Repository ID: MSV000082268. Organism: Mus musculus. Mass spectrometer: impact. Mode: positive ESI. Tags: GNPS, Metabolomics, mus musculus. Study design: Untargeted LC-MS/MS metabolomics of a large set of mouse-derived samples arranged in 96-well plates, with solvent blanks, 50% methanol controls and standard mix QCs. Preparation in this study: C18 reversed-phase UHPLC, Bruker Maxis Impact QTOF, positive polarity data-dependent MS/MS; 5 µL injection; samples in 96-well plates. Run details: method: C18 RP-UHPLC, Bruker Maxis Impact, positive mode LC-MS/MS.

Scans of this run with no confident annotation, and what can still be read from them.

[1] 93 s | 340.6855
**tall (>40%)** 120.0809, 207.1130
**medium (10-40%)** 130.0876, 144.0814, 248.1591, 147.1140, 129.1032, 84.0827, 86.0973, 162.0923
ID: Small ions: 130.0876 C6H12NO2+, 86.0973 C5H12N+. Formula: undetermined. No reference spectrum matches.

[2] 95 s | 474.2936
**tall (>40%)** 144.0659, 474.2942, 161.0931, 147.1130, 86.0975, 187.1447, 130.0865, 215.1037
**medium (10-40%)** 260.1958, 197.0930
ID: Ion C21H40N5O7+, likely [M+H]+ of C21H39N5O7; structure open. A better scan would help confirm this.
Peak formulas, by exact mass: 86.0975 C5H12N+ | 130.0865 C6H12NO2+ | 144.0659 C6H10NO3+ | 147.1130 C6H15N2O2+ | 161.0931 C6H13N2O3+ | 187.1447 C9H19N2O2+ | 197.0930 C9H13N2O3+ | 215.1037 C9H15N2O4+ | 474.2942 C21H40N5O7+ (precursor)

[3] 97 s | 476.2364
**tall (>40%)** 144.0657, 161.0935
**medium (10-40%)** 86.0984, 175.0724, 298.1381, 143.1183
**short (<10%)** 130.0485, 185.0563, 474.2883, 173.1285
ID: Best ion formula, uncertain: C19H34N5O9+. This spectrum alone may not be enough to confirm it.
Peak formulas, by exact mass: 143.1183 C7H15N2O+ | 144.0657 C6H10NO3+ | 161.0935 C6H13N2O3+ | 173.1285 C8H17N2O2+ | 175.0724 C6H11N2O4+ | 185.0563 C7H9N2O4+ | 298.1381 C8H20N5O7+

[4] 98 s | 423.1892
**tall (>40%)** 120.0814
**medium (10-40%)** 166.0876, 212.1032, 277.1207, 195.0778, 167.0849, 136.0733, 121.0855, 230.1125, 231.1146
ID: Ion C19H27N4O7+, likely [M+H]+ of C19H26N4O7; structure open.
Structure candidates for C19H26N4O7 [M+H]+, most likely first: Glu-Gln-Phe, NC(=O)CCC(NC(=O)C(N)CCC(=O)O)C(=O)NC(Cc1ccccc1)C(=O)O: 15% | Gln-Glu-Phe, NC(=O)CCC(N)C(=O)NC(CCC(=O)O)C(=O)NC(Cc1ccccc1)C(=O)O: 9% | not listed: 76%
Peak formulas, by exact mass: 166.0876 C9H12NO2+ | 195.0778 C9H11N2O3+ | 212.1032 C9H14N3O3+ | 231.1146 C13H15N2O2+ | 277.1207 C14H17N2O4+

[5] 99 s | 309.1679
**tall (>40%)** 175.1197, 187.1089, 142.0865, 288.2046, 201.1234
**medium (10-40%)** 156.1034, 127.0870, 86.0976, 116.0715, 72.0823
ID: Best ion formula, uncertain: C12H25N2O7+. This spectrum alone may not be enough to confirm it.
Structure candidates for C12H24N2O7 [M+H]+, most likely first: fructosyl-lysine, NC(CCCCNCC(=O)C(O)C(O)C(O)CO)C(=O)O: 35% | not listed: 65%
Peak formulas, by exact mass: 86.0976 C5H12N+ | 116.0715 C5H10NO2+ | 127.0870 C6H11N2O+ | 142.0865 C7H12NO2+ | 156.1034 C8H14NO2+ | 187.1089 C8H15N2O3+ | 201.1234 C9H17N2O3+

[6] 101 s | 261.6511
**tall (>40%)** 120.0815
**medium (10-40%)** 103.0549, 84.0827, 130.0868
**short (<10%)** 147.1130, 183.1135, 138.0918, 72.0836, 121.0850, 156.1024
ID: Formula: undetermined. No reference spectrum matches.

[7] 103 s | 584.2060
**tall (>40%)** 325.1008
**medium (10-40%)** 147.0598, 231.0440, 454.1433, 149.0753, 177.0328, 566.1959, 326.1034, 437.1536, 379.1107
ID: Best ion formula, uncertain: C21H38N5O10S2+.
Peak formulas, by exact mass: 147.0598 C5H11N2OS+ | 149.0753 C5H13N2OS+ | 566.1959 C21H36N5O9S2+ (H2O lost)

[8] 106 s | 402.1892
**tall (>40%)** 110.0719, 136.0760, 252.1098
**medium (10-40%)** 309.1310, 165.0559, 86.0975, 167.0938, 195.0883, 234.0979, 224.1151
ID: Small ions: 86.0975 C5H12N+. Ranked ion formulas (unconfirmed): C17H28N3O8+ 0.08. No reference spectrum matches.

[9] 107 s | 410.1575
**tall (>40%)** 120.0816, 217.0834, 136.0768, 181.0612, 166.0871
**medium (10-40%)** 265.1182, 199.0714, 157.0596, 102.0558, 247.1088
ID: [M+H]+ of C18H23N3O8; a weak lead is Asp-Glu-Phe, NC(CC(=O)O)C(=O)NC(CCC(=O)O)C(=O)NC(Cc1ccccc1)C(=O)O or something close to it.
Structure candidates for C18H23N3O8 [M+H]+, most likely first: Asp-Glu-Phe, NC(CC(=O)O)C(=O)NC(CCC(=O)O)C(=O)NC(Cc1ccccc1)C(=O)O: 67% | not listed: 33%
Peak formulas, by exact mass: 102.0558 C4H8NO2+ | 166.0871 C9H12NO2+ | 181.0612 C8H9N2O3+ | 199.0714 C8H11N2O4+ | 217.0834 C8H13N2O5+ | 247.1088 C13H15N2O3+ | 265.1182 C13H17N2O4+

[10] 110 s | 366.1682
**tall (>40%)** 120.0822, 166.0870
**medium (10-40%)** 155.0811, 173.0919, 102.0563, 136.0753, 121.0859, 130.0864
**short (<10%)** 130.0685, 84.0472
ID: [M+H]+ of C17H23N3O6; a weak lead is Glu-Ala-Phe, CC(NC(=O)C(N)CCC(=O)O)C(=O)NC(Cc1ccccc1)C(=O)O or something close to it.
Structure candidates for C17H23N3O6 [M+H]+, most likely first: Glu-Ala-Phe, CC(NC(=O)C(N)CCC(=O)O)C(=O)NC(Cc1ccccc1)C(=O)O: 19% | Ala-Glu-Phe, CC(N)C(=O)NC(CCC(=O)O)C(=O)NC(Cc1ccccc1)C(=O)O: 9% | not listed: 72%
Peak formulas, by exact mass: 102.0563 C4H8NO2+ | 130.0864 C6H12NO2+ | 166.0870 C9H12NO2+

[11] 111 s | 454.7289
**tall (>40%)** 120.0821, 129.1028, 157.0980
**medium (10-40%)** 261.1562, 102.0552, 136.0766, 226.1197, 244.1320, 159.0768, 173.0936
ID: Small ions: 159.0768 C6H11N2O3+, 102.0552 C4H8NO2+. Formula: undetermined. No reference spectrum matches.

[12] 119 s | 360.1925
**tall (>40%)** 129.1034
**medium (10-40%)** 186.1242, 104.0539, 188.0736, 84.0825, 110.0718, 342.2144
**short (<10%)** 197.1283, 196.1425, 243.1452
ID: Formula: undetermined. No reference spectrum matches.

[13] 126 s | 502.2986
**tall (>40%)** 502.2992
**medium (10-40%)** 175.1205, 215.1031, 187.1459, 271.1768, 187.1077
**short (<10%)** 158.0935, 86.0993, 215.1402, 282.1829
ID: Ion C21H40N7O7+, likely [M+H]+ of C21H39N7O7; structure open.
Peak formulas, by exact mass: 158.0935 C6H12N3O2+ | 175.1205 C6H15N4O2+ | 187.1459 C9H19N2O2+ | 215.1031 C9H15N2O4+ | 215.1402 C10H19N2O3+ | 271.1768 C12H23N4O3+ | 282.1829 C14H24N3O3+ | 502.2992 C21H40N7O7+ (precursor)

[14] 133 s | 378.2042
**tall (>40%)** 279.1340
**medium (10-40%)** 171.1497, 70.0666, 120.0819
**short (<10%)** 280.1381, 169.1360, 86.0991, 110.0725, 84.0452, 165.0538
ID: [M+H]+ of C19H27N3O5; a weak lead is Val-Pro-Tyr, CC(C)C(N)C(=O)N1CCCC1C(=O)NC(Cc1ccc(O)cc1)C(=O)O or something close to it. Likely class: Carboxylic acids and derivatives.
Structure candidates for C19H27N3O5 [M+H]+, most likely first: Val-Pro-Tyr, CC(C)C(N)C(=O)N1CCCC1C(=O)NC(Cc1ccc(O)cc1)C(=O)O: 67% | not listed: 33%
Peak formulas, by exact mass: 84.0452 C4H6NO+ | 110.0725 C5H8N3+ | 171.1497 C9H19N2O+ | 279.1340 C14H19N2O4+ (C5H9NO lost)

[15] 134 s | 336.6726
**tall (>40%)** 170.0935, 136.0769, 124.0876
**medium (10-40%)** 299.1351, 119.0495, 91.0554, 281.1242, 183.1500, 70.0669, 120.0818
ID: Small ions: 91.0554 C7H7+. Formula: undetermined. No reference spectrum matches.

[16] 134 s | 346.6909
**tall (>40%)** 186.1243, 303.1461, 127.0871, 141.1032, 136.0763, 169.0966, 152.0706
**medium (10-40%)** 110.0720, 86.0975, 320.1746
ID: Small ions: 141.1032 C7H13N2O+, 86.0975 C5H12N+. Formula: undetermined. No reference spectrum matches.

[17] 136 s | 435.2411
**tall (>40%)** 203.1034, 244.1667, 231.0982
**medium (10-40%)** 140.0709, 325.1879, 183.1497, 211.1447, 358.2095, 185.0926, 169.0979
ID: Reads as magnesium adduct ion (MgC15H38N3O8Na+).

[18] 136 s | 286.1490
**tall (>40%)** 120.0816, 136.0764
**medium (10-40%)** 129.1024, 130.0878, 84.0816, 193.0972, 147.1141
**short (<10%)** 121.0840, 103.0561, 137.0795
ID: Small ions: 130.0878 C6H12NO2+, 84.0816 C5H10N+. Ranked ion formulas (unconfirmed): C14H24NO3S+ 0.17; C10H24NO8+ 0.14. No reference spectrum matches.

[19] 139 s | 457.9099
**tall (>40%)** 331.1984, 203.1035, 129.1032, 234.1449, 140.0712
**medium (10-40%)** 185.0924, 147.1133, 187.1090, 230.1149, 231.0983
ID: Small ions: 147.1133 C6H15N2O2+. Formula: undetermined. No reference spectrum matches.

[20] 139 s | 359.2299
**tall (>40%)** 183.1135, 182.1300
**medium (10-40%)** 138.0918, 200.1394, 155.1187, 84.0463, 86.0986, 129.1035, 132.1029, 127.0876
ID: [M+H]+ of C16H30N4O5; a weak lead is Gln-Val-Leu, CC(C)CC(NC(=O)C(NC(=O)C(N)CCC(N)=O)C(C)C)C(=O)O or something close to it.
Structure candidates for C16H30N4O5 [M+H]+, most likely first: Gln-Val-Leu, CC(C)CC(NC(=O)C(NC(=O)C(N)CCC(N)=O)C(C)C)C(=O)O: 37% | Gln-Val-Ile, CCC(C)C(NC(=O)C(NC(=O)C(N)CCC(N)=O)C(C)C)C(=O)O: 11% | not listed: 52%
Peak formulas, by exact mass: 127.0876 C6H11N2O+ | 132.1029 C6H14NO2+ | 138.0918 C8H12NO+ | 155.1187 C8H15N2O+ | 182.1300 C9H16N3O+ | 183.1135 C9H15N2O2+ | 200.1394 C9H18N3O2+

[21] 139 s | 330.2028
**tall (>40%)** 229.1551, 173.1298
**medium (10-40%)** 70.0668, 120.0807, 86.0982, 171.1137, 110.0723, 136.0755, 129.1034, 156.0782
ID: Best ion formula, uncertain: C15H28N3O5+.
Peak formulas, by exact mass: 110.0723 C5H8N3+ | 156.0782 C6H10N3O2+ | 171.1137 C8H15N2O2+ | 173.1298 C8H17N2O2+ | 229.1551 C11H21N2O3+

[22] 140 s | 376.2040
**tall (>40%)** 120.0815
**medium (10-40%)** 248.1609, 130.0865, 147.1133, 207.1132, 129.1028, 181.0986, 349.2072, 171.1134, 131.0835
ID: Small ions: 147.1133 C6H15N2O2+. Formula: undetermined. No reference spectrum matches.

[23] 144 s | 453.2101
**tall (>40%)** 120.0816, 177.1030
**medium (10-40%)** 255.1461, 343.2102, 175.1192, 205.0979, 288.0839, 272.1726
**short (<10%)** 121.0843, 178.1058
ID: Formula: undetermined. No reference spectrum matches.

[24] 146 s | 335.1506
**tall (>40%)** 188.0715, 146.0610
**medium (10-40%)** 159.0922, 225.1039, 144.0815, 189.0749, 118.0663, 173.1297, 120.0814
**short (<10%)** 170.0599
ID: Small ions: 159.0922 C10H11N2+, 144.0815 C10H10N+, 118.0663 C8H8N+. Formula: undetermined. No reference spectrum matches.

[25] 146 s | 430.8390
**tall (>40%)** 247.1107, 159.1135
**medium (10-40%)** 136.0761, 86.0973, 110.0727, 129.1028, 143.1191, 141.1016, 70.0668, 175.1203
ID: Small ions: 143.1191 C7H15N2O+, 86.0973 C5H12N+. Formula: undetermined. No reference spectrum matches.

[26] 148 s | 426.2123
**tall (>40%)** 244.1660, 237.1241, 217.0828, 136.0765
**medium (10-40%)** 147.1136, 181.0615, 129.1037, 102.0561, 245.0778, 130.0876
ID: Small ions: 147.1136 C6H15N2O2+, 130.0876 C6H12NO2+, 102.0561 C4H8NO2+. Formula: undetermined. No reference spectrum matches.

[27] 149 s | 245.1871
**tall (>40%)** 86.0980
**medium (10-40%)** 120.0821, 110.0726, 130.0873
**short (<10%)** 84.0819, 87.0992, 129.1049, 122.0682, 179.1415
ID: Composition C12H25N2O3+; not identified further. A better scan would help confirm this. Some main peaks are unassigned, so the spectrum may be mixed.

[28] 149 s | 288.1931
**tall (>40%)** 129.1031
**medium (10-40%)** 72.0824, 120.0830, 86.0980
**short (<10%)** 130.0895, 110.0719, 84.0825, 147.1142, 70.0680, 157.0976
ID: Ion C13H26N3O4+, likely [M+H]+ of C13H25N3O4; structure open.
Structure candidates for C13H25N3O4 [M+H]+, most likely first: Gly-Val-Ile, CCC(C)C(NC(=O)C(NC(=O)CN)C(C)C)C(=O)O: 9% | Gly-Val-Leu, CC(C)CC(NC(=O)C(NC(=O)CN)C(C)C)C(=O)O: 7% | not listed: 84%
Peak formulas, by exact mass: 110.0719 C5H8N3+ | 147.1142 C6H15N2O2+ | 157.0976 C7H13N2O2+

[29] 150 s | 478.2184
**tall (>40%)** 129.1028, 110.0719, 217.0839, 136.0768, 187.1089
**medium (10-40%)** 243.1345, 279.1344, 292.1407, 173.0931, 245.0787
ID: Formula: undetermined. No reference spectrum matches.

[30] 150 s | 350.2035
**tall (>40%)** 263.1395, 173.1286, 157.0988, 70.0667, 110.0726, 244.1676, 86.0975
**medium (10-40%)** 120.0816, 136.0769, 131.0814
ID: Small ions: 131.0814 C5H11N2O2+, 86.0975 C5H12N+. Formula: undetermined. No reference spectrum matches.

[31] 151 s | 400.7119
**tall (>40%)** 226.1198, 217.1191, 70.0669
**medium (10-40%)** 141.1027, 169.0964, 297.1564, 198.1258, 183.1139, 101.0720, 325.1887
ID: Small ions: 101.0720 C4H9N2O+. Formula: undetermined. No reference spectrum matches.

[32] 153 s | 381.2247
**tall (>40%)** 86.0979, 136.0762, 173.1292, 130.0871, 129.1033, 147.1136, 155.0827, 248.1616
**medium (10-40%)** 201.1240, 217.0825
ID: Small ions: 147.1136 C6H15N2O2+, 130.0871 C6H12NO2+. Formula: undetermined. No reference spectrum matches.

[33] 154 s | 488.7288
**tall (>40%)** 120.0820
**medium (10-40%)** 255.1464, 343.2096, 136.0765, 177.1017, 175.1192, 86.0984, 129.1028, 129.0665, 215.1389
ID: Small ions: 129.0665 C5H9N2O2+. Formula: undetermined. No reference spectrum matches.

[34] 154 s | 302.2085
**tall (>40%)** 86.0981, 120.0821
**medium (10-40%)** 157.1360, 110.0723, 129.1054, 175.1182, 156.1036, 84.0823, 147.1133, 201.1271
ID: Composition C14H28N3O4+; not identified further. A better scan would help confirm this. Some main peaks are unassigned, so the spectrum may be mixed.
